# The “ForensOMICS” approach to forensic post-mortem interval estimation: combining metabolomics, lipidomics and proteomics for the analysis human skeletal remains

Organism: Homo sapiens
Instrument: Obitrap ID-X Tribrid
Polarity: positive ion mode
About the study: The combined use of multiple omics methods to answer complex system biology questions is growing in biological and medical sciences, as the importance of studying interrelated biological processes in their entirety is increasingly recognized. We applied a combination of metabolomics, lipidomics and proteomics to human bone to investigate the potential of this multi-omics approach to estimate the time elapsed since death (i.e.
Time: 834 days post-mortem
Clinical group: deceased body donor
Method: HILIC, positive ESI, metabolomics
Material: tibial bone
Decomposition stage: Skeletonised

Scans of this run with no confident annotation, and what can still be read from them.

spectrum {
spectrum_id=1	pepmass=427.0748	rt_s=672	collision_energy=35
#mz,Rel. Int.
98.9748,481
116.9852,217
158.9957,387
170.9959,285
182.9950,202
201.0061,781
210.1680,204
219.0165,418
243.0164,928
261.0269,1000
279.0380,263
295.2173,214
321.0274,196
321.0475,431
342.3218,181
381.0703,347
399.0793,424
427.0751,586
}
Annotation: Likely metal adduct ion. Estimated probability 0.58.

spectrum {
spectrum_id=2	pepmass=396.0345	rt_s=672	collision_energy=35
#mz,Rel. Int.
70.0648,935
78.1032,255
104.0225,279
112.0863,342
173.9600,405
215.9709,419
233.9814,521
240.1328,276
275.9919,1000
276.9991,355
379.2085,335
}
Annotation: Likely inorganic or metal-containing ion. A better scan would help confirm this. Estimated probability 0.78.

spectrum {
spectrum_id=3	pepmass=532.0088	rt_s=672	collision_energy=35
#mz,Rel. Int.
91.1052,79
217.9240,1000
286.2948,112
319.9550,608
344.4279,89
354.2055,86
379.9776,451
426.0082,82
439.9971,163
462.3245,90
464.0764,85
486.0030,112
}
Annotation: Likely inorganic or metal-containing ion. Estimated probability 0.80.

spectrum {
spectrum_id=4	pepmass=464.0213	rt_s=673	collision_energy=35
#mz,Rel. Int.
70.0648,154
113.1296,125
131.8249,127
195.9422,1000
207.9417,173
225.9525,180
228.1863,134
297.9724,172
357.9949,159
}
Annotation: Likely inorganic or metal-containing ion. Estimated probability 0.80.

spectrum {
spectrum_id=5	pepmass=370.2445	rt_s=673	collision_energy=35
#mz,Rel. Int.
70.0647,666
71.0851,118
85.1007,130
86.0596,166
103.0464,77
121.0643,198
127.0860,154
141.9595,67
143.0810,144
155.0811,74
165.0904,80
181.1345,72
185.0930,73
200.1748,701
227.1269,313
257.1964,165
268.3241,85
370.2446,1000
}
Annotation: Unknown. The spectrum may be mixed.

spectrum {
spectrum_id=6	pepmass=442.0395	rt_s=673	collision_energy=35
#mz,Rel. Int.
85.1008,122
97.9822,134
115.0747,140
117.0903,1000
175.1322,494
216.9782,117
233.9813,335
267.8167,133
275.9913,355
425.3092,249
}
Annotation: No confident match or formula. The spectrum may be mixed.

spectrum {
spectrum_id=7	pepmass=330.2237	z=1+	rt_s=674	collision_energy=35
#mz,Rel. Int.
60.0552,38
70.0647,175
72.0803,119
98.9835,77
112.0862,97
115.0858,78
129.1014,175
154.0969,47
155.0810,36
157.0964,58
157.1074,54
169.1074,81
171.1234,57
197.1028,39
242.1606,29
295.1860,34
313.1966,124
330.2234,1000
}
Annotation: Neutral losses: NH3 to 313.1966, H2O + NH3 to 295.1860.

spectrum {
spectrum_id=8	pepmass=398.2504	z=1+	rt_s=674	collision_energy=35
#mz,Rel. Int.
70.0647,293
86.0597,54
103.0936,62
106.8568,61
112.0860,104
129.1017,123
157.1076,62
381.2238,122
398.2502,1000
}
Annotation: Neutral losses: NH3 to 381.2238.
